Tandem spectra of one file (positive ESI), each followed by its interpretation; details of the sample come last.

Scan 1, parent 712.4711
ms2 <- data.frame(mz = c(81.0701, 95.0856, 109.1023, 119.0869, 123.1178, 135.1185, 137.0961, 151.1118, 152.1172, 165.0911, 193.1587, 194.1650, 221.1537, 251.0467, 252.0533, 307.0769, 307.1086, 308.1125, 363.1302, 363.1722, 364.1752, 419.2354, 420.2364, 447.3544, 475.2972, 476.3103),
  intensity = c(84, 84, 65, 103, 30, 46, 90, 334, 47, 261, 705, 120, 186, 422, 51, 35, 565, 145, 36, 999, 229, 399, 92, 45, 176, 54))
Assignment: Small ions: 95.0856 C7H11+, 81.0701 C6H9+. It comes off at 549 s.

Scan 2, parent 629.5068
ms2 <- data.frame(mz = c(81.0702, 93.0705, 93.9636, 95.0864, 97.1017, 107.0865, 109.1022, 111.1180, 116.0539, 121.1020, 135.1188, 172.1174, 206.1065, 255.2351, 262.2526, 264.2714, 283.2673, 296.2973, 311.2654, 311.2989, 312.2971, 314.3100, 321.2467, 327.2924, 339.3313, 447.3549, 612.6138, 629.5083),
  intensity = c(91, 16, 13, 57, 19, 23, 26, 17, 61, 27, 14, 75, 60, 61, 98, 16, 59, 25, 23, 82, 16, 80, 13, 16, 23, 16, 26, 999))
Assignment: Small ions: 97.1017 C7H13+, 95.0864 C7H11+, 93.0705 C7H9+, 81.0702 C6H9+. It comes off at 551 s.

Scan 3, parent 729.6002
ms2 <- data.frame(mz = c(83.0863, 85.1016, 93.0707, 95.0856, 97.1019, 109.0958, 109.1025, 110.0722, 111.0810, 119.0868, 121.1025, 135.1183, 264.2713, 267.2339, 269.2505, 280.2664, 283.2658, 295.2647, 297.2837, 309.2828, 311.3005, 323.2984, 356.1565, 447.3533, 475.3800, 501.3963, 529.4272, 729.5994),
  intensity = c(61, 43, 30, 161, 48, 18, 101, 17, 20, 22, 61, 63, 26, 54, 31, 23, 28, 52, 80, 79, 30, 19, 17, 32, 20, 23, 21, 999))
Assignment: Ion formula probably C44H82NaO6+. Another ion of the same compound would help confirm this. It comes off at 555 s.

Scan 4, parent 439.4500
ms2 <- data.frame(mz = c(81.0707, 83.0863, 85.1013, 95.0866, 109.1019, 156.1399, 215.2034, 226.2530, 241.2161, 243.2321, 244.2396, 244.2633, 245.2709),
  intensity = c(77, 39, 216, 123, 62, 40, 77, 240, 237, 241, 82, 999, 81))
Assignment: The ion is C29H59O2+. This scan alone may not settle the call. Much of the strong signal is not assigned to this ion. It comes off at 556 s.

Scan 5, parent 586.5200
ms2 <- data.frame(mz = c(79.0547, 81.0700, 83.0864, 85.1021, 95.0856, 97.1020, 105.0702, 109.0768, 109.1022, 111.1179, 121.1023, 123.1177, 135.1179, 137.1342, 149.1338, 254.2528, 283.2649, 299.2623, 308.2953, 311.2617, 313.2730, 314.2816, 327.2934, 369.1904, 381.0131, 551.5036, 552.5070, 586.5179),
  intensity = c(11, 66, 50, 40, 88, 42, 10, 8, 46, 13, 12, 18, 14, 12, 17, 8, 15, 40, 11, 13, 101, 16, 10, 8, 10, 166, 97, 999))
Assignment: Small ions: 109.0768 C6H9N2+, 105.0702 C8H9+, 97.1020 C7H13+, 95.0856 C7H11+, 85.1021 C6H13+, 83.0864 C6H11+, 81.0700 C6H9+, 79.0547 C6H7+. It comes off at 558 s.

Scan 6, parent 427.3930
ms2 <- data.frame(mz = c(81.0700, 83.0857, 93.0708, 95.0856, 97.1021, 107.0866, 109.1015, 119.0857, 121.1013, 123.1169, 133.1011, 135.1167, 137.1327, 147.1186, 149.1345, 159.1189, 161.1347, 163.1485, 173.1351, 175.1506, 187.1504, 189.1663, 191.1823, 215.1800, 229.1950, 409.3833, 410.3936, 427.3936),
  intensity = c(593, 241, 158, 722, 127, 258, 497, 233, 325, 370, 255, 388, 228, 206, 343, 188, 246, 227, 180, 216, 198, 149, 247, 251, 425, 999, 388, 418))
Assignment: Neutral losses: H2O to 409.3833. Ion C30H51O+, likely [M+H]+ of C30H50O; structure open. Class: Prenol lipids. It comes off at 558 s.

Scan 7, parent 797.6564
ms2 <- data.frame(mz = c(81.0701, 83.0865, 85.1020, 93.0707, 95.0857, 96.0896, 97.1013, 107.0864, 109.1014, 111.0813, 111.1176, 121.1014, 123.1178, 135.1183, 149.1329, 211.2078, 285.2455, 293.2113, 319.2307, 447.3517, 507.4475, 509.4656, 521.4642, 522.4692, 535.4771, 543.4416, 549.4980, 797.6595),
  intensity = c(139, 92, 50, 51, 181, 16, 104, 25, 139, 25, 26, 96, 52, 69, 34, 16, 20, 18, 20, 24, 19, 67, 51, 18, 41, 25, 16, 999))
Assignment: Small ions: 149.1329 C11H17+, 109.1014 C8H13+, 97.1013 C7H13+, 95.0857 C7H11+, 93.0707 C7H9+, 85.1020 C6H13+, 83.0865 C6H11+, 81.0701 C6H9+. It comes off at 564 s.

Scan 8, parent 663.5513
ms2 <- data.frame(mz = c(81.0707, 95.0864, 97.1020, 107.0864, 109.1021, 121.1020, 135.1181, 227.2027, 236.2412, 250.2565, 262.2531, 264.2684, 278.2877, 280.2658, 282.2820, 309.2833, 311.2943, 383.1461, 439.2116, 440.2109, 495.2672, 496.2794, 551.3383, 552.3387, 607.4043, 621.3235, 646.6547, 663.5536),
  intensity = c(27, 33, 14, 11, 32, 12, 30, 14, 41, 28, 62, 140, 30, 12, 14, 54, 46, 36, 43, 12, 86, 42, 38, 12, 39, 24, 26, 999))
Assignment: Small ions: 107.0864 C8H11+, 97.1020 C7H13+, 95.0864 C7H11+, 81.0707 C6H9+. It comes off at 564 s.

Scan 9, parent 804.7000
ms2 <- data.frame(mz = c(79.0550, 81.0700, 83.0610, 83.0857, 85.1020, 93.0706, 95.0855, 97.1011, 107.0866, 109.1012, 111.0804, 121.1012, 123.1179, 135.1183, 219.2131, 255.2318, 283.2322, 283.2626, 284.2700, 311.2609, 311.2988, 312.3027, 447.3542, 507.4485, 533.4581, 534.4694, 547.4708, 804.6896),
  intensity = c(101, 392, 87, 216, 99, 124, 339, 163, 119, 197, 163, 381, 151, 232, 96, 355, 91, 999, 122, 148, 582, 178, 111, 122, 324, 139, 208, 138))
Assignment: Ion formula probably C48H95NNaO6+. Another ion of the same compound would help confirm this. It comes off at 578 s.

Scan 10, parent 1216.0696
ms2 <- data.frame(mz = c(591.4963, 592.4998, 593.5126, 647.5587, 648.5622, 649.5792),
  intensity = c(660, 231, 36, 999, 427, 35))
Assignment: Ion formula probably C74H144NaO10+. Another ion of the same compound would help confirm this. Much of the strong signal is not assigned to this ion. It comes off at 578 s.

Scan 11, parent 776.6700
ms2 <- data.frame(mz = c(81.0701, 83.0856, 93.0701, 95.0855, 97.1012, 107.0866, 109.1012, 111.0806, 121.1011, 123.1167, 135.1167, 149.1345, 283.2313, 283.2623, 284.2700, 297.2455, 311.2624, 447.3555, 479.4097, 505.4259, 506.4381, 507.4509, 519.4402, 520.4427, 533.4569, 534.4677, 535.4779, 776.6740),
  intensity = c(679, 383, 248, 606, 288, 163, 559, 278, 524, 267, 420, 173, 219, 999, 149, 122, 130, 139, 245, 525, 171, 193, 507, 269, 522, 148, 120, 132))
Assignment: Small ions: 111.0806 C7H11O+, 109.1012 C8H13+, 97.1012 C7H13+, 95.0855 C7H11+, 93.0701 C7H9+, 83.0856 C6H11+, 81.0701 C6H9+. It comes off at 581 s.

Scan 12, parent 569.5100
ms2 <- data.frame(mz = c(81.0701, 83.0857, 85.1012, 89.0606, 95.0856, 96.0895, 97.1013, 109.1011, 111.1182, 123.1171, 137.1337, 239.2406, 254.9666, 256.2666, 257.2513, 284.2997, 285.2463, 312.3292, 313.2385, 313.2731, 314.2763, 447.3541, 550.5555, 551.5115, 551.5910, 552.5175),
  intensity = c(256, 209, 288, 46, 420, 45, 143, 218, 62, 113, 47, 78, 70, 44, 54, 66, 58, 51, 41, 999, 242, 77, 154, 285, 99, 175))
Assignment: Small ions: 109.1011 C8H13+, 97.1013 C7H13+, 95.0856 C7H11+, 85.1012 C6H13+, 83.0857 C6H11+, 81.0701 C6H9+. It comes off at 581 s.

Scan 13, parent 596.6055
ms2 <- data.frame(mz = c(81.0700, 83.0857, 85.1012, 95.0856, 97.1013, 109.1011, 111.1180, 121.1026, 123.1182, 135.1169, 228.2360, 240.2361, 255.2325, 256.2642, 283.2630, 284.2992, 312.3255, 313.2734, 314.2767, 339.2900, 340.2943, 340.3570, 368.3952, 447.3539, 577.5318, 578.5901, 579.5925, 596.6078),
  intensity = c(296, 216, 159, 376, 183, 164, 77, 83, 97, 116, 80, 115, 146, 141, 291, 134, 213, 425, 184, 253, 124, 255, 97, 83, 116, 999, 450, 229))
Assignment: Small ions: 109.1011 C8H13+, 97.1013 C7H13+, 95.0856 C7H11+, 85.1012 C6H13+, 83.0857 C6H11+, 81.0700 C6H9+. It comes off at 583 s.

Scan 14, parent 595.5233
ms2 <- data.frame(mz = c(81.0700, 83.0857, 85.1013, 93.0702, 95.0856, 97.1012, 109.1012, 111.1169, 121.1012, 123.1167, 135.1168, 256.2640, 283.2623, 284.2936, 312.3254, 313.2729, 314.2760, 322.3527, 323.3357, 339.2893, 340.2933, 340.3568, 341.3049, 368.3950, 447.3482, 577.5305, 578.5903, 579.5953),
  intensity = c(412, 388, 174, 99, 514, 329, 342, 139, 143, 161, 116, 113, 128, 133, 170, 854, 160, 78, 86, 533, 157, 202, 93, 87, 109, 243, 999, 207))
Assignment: Small ions: 111.1169 C8H15+, 109.1012 C8H13+, 97.1012 C7H13+, 95.0856 C7H11+, 93.0702 C7H9+, 85.1013 C6H13+, 83.0857 C6H11+, 81.0700 C6H9+. It comes off at 584 s.

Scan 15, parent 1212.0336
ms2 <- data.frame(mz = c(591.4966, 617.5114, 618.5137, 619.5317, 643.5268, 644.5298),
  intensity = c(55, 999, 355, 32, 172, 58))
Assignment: Ion formula probably C74H140NaO10+. Much of the strong signal is not assigned to this ion. It comes off at 585 s.

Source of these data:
The study covers: Homo sapiens, Propionibacterium acnes
Instrument: Q Exactive
Preparation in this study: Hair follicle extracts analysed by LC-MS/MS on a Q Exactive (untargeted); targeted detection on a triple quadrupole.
This injection: material: hair follicle extract
Title: hair follicles propimycin detection
